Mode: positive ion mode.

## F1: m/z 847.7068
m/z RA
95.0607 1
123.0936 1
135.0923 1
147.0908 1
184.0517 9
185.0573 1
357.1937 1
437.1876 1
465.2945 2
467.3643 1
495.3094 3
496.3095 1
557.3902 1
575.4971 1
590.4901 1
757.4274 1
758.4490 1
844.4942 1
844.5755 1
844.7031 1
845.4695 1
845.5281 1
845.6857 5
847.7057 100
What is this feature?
Low-mass fragments fit 147.0908 C9H11N2+, 95.0607 C5H7N2+. tR 6.3 min.

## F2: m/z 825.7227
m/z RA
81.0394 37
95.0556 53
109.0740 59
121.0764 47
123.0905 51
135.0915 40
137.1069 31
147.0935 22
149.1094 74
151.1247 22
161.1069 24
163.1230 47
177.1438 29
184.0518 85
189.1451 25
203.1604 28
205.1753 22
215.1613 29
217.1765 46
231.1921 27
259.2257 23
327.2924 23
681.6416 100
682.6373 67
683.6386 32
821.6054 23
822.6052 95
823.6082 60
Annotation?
Low-mass fragments fit 163.1230 C10H15N2+, 161.1069 C10H13N2+, 137.1069 C8H13N2+, 135.0915 C8H11N2+, 121.0764 C7H9N2+. tR 6.8 min.

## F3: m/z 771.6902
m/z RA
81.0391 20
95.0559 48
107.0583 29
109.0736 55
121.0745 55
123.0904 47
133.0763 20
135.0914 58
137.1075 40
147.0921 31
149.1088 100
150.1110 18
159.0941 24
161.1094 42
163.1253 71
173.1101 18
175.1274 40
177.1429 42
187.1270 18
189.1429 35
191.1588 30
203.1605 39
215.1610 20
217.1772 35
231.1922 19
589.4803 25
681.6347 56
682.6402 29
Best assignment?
Low-mass fragments fit 147.0921 C9H11N2+, 137.1075 C8H13N2+, 135.0914 C8H11N2+, 133.0763 C8H9N2+. tR 6.8 min.

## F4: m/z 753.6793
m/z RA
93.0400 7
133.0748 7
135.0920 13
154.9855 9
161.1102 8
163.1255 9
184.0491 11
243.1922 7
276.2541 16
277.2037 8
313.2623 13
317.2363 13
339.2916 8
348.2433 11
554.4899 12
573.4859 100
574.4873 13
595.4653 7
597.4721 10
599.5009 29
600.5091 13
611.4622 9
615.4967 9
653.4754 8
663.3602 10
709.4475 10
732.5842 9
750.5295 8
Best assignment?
Low-mass fragments fit 135.0920 C8H11N2+. tR 6.9 min.

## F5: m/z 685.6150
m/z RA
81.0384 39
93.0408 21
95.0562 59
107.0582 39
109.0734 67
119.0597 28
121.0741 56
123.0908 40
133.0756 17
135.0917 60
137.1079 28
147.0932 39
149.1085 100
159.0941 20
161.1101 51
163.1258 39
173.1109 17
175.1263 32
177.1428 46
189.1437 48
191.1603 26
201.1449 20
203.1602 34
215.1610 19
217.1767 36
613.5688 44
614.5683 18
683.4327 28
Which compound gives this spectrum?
Low-mass fragments fit 137.1079 C8H13N2+, 135.0917 C8H11N2+, 133.0756 C8H9N2+, 123.0908 C7H11N2+, 119.0597 C7H7N2+. tR 6.9 min.

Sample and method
Sample origin: Gymnopilus ventricosus
MS platform: impact HD
Setting: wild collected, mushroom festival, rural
Extract: methanol
Material: mushroom fruiting body tissue
Study: Mount Pisgah Mushrooms 2019 Samples
